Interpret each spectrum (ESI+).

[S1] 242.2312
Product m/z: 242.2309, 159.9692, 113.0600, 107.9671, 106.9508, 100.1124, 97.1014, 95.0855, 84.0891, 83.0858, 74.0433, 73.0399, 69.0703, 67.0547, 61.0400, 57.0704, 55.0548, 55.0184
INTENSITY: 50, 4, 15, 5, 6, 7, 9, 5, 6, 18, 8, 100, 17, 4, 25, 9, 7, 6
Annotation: Best ion formula, uncertain: C14H29N2O+. What was isolated is the M+1 isotope of that ion. Confidence 0.60. Elutes at 255 s.

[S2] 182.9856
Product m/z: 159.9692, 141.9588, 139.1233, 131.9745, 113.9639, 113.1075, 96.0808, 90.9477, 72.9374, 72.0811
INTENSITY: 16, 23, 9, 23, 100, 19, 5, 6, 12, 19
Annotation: Likely inorganic or metal-containing ion. Confidence 0.80. Elutes at 258 s.

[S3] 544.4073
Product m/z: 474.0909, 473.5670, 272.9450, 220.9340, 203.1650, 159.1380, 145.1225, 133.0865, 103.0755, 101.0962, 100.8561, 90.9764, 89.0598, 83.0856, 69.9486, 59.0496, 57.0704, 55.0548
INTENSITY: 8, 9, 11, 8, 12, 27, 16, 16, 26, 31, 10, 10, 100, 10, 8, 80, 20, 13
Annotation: Best ion formula, uncertain: C26H58NO10+. The call may need more than this one scan. Confidence 0.61. Elutes at 261 s.
Ranked candidates for C26H54O10 [M+NH4]+: CC(O)COC(C)COC(C)COC(C)COC(C)COC(C)COC(C)COC(C)COCCO (in silico) 0.07; CC(CO)OCC(C)OCC(C)OCC(C)OCC(C)OCC(C)OCC(C)OCC(C)OCCO (in silico) 0.04; not listed 0.89
Assigned peaks: m/z 55.0548 C4H7+; m/z 57.0704 C4H9+; m/z 59.0496 C3H7O+; m/z 83.0856 C6H11+; m/z 89.0598 C4H9O2+; m/z 101.0962 C6H13O+; m/z 103.0755 C5H11O2+; m/z 133.0865 C6H13O3+; m/z 145.1225 C8H17O2+; m/z 159.1380 C9H19O2+; m/z 203.1650 C11H23O3+

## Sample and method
Organism or sample type: Homo sapiens
Acquired on: Q Exactive
Study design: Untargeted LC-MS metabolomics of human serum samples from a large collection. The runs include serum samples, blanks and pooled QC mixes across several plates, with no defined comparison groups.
Material: serum
Study: U19 T1000 Serum Untargeted Metabolomics
Accession: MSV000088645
